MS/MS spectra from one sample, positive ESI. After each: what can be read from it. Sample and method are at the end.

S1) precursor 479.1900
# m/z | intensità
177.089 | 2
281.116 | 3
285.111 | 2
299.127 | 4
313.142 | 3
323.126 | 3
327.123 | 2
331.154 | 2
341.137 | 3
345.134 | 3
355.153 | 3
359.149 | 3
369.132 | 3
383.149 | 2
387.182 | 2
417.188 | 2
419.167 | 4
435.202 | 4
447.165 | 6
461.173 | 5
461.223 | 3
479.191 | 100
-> C24H31O10+; most likely C24H30O10 as [M+H]+. No structure assigned. RT 6.6 min.
Candidates for C24H30O10 [M+H]+, with the chance of each: COC(=O)C1(O)C(OC(C)=O)CCC2C3(CC(c4ccoc4)OC3=O)C(C)CCC21C(=O)OC 0.07; COC(=O)C12CC(O)C3C4(C)CC(=O)C(OC)=C(C)C4CC4OC(=O)C(OC(C)=O)C1C43CO2 (in silico) 0.05; COC(=O)C12OCC34C(CC5C(C)=C(OC)C(=O)CC5(C)C3CC1O)OC(=O)C(OC(C)=O)C24 (in silico) 0.05; none of these 0.83
Assigned peaks: 177.089 C11H13O2+; 281.116 C18H17O3+ (loss of C6H14O7); 285.111 C17H17O4+ (loss of C7H14O6); 299.127 C18H19O4+ (loss of C6H12O6); 313.142 C19H21O4+ (loss of C5H10O6); 327.123 C19H19O5+ (loss of C5H12O5); 341.137 C20H21O5+ (loss of C4H10O5); 355.153 C21H23O5+ (loss of C3H8O5); 359.149 C20H23O6+ (loss of C4H8O4); 369.132 C21H21O6+ (loss of C3H10O4); 383.149 C22H23O6+ (loss of C2H8O4); 417.188 C23H29O7+ (loss of CH2O3); 447.165 C23H27O9+ (loss of CH4O); 479.191 precursor

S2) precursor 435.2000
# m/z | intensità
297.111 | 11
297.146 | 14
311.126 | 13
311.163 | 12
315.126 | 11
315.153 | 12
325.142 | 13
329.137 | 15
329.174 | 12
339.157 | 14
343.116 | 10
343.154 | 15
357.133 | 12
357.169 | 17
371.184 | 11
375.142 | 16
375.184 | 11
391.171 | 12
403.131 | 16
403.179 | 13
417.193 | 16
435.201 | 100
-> C23H31O8+; most likely C23H30O8 as [M+H]+. No structure assigned. RT 6.6 min.
Assigned peaks: 297.146 C19H21O3+ (loss of C4H10O5); 311.163 C20H23O3+ (loss of C3H8O5); 325.142 C20H21O4+ (loss of C3H10O4); 329.137 C19H21O5+ (loss of C4H10O3); 329.174 C20H25O4+ (loss of C3H6O4); 339.157 C21H23O4+ (loss of C2H8O4); 343.154 C20H23O5+ (loss of C3H8O3); 357.133 C20H21O6+ (loss of C3H10O2); 357.169 C21H25O5+ (loss of C2H6O3); 371.184 C22H27O5+ (loss of CH2O2 + H2O); 375.142 C20H23O7+ (loss of C3H8O); 435.201 precursor

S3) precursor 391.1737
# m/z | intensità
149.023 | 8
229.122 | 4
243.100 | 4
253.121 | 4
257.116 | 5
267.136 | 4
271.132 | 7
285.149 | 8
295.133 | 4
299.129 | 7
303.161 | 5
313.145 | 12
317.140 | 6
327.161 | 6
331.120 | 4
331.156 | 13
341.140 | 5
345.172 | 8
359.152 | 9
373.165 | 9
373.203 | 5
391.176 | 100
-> Composition C21H27O7+; not identified further. A better scan would help confirm this. RT 6.6 min.

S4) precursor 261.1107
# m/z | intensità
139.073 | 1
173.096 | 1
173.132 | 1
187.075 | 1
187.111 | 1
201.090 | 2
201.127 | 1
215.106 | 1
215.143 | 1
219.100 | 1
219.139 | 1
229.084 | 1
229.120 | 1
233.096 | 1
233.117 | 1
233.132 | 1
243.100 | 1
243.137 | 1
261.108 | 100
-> Mass differences fit H2O to 243.100, C2H2O to 219.100, CH2O2 to 215.106, C2H4O2 to 201.090. By mass alone: 173.132 C13H17+. No formula scored well. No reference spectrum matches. RT 6.7 min.

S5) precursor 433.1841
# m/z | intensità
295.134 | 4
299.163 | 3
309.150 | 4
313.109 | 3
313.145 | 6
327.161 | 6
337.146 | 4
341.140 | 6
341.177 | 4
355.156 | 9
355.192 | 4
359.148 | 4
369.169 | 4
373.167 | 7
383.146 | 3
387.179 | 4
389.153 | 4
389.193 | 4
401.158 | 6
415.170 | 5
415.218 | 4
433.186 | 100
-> Ion formula probably C23H29O8+. A better scan would help confirm this. RT 6.7 min.

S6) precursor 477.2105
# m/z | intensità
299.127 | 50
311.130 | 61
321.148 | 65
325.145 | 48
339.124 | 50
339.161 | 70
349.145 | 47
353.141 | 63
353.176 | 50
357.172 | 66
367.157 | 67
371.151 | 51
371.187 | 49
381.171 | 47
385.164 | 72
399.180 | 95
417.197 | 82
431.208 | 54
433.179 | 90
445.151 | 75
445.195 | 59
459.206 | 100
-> Composition C25H33O9+; not identified further. A better scan would help confirm this. RT 6.8 min.

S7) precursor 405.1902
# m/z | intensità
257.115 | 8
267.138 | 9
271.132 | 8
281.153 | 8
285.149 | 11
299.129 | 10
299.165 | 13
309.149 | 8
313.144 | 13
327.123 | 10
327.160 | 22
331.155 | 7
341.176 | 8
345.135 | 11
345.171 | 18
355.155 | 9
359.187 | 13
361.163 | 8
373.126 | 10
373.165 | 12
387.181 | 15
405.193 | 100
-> Candidate ion formulas, none certain: C23H25N4O3+, score 0.15. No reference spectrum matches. RT 6.8 min.

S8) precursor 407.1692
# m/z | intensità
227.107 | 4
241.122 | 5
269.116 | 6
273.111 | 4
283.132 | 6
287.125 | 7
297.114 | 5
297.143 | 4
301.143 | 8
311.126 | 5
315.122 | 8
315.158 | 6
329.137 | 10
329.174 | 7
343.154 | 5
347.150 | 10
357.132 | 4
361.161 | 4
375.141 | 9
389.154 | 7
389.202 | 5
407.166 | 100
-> C21H27O8+; most likely C21H26O8 as [M+H]+. No structure assigned. RT 6.8 min.
Assigned peaks: 241.122 C16H17O2+ (loss of C5H10O6); 269.116 C17H17O3+ (loss of C4H10O5); 273.111 C16H17O4+ (loss of C5H10O4); 283.132 C18H19O3+ (loss of C3H8O5); 301.143 C18H21O4+ (loss of C3H6O4); 311.126 C19H19O4+ (loss of C2H8O4); 315.122 C18H19O5+ (loss of C3H8O3); 315.158 C19H23O4+ (loss of C2H4O4); 329.137 C19H21O5+ (loss of C2H6O3); 329.174 C20H25O4+ (loss of CH2O4); 357.132 C20H21O6+ (loss of CH6O2); 407.166 precursor

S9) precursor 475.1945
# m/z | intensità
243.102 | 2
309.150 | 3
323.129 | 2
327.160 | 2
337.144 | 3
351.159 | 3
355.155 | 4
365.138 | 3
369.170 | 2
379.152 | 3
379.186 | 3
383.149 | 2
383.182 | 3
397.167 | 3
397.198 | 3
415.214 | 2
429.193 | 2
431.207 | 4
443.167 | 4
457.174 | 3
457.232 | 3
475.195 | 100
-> Ion formula probably C25H31O9+. A better scan would help confirm this. RT 7.0 min.

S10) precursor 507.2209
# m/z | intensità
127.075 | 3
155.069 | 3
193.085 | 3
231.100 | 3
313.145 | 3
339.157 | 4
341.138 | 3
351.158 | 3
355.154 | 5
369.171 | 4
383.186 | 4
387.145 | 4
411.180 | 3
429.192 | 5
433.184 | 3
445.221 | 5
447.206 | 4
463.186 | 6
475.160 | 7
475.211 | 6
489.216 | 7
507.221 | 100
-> Ion formula probably C26H35O10+. RT 7.0 min.

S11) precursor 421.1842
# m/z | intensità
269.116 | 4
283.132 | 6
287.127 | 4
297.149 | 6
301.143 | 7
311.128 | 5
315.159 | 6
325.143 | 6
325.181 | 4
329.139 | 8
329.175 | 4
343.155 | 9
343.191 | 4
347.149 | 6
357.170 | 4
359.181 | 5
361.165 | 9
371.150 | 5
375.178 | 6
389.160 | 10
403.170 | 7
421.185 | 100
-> Composition C22H29O8+; not identified further. A better scan would help confirm this. RT 7.1 min.

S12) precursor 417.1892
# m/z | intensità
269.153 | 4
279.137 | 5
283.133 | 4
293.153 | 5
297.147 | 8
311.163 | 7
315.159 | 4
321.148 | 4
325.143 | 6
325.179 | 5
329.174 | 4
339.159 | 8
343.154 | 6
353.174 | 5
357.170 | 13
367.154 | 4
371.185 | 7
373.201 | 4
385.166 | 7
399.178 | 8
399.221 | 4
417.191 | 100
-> Ion formula probably C23H29O7+. This ion alone may not settle the call. RT 7.2 min.
Assigned peaks: 269.153 C18H21O2+ (loss of C5H8O5); 279.137 C19H19O2+ (loss of C4H10O5); 283.133 C18H19O3+ (loss of C5H10O4); 293.153 C20H21O2+ (loss of C3H8O5); 297.147 C19H21O3+ (loss of C4H8O4); 311.163 C20H23O3+ (loss of C3H6O4); 315.159 C19H23O4+ (loss of C4H6O3); 321.148 C21H21O3+ (loss of C2H8O4); 325.143 C20H21O4+ (loss of C3H8O3); 325.179 C21H25O3+ (loss of C2H4O4); 329.174 C20H25O4+ (loss of C3H4O3); 339.159 C21H23O4+ (loss of C2H6O3); 353.174 C22H25O4+ (loss of CH2O2 + H2O); 367.154 C22H23O5+ (loss of CH6O2); 371.185 C22H27O5+ (loss of CH2O2); 373.201 C22H29O5+ (loss of CO2); 399.178 C23H27O6+ (loss of H2O); 417.191 precursor

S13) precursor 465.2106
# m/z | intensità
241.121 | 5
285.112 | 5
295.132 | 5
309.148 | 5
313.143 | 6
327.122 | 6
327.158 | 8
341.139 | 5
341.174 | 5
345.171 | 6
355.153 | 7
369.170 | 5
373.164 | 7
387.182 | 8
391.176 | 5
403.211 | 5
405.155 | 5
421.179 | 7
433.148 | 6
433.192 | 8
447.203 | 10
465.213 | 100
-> C24H33O9+; most likely C24H32O9 as [M+H]+. No structure assigned. RT 7.2 min.
Assigned peaks: 241.121 C16H17O2+; 285.112 C17H17O4+ (loss of C7H16O5); 313.143 C19H21O4+ (loss of C5H12O5); 327.158 C20H23O4+ (loss of C4H10O5); 341.174 C21H25O4+ (loss of C3H8O5); 355.153 C21H23O5+ (loss of C3H10O4); 369.170 C22H25O5+ (loss of C2H8O4); 373.164 C21H25O6+ (loss of C3H8O3); 403.211 C23H31O6+ (loss of CH2O3); 465.213 precursor

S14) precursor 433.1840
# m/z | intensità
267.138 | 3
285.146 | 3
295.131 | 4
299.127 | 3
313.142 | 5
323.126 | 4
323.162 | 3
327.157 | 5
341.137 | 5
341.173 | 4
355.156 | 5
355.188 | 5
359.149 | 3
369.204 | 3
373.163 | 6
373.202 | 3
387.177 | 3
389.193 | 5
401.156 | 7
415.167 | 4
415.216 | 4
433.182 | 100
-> Ion formula probably C23H29O8+. A better scan would help confirm this. RT 7.3 min.
Assigned peaks: 295.131 C19H19O3+ (loss of C4H10O5); 299.127 C18H19O4+ (loss of C5H10O4); 313.142 C19H21O4+ (loss of C4H8O4); 323.126 C20H19O4+ (loss of C3H10O4); 323.162 C21H23O3+ (loss of C2H6O5); 327.157 C20H23O4+ (loss of C3H6O4); 341.137 C20H21O5+ (loss of C3H8O3); 341.173 C21H25O4+ (loss of C2H4O4); 355.188 C22H27O4+ (loss of CH2O4); 373.163 C21H25O6+ (loss of C2H4O2); 389.193 C22H29O6+ (loss of CO2); 401.156 C22H25O7+ (loss of CH4O); 433.182 precursor

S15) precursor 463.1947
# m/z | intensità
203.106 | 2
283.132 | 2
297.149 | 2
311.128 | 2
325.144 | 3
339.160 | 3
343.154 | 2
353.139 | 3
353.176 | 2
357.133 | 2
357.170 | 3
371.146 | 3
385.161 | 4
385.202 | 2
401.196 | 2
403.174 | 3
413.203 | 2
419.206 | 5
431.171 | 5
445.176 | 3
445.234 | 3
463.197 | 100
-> Composition C24H31O9+; not identified further. RT 7.3 min.
Candidates for C24H30O9 [M+H]+, with the chance of each: COC(=O)C1CC(OC(C)=O)C(=O)C2C1(C)CCC1C(=O)OC(C(O)c3ccco3)CC12C 0.29; COC(=O)C1CC(OC(C)=O)C(=O)C2C1(C)CCC1C(=O)OC(c3ccoc3CO)CC12C 0.17; none of these 0.54
Assigned peaks: 203.106 C13H15O2+; 283.132 C18H19O3+ (loss of C6H12O6); 297.149 C19H21O3+ (loss of C5H10O6); 311.128 C19H19O4+ (loss of C5H12O5); 343.154 C20H23O5+ (loss of C4H8O4); 357.133 C20H21O6+ (loss of C4H10O3); 371.146 C21H23O6+ (loss of C3H8O3); 403.174 C22H27O7+ (loss of C2H4O2); 419.206 C23H31O7+ (loss of CO2); 463.197 precursor

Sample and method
Source given for the study: environmental samples
MS platform: Q Exactive
Material: deep seawater dissolved organic matter
Setting: Station M, Pacific, deep water (>500 m)
Project: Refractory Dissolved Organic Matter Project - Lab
Tags: dissolved organic matter
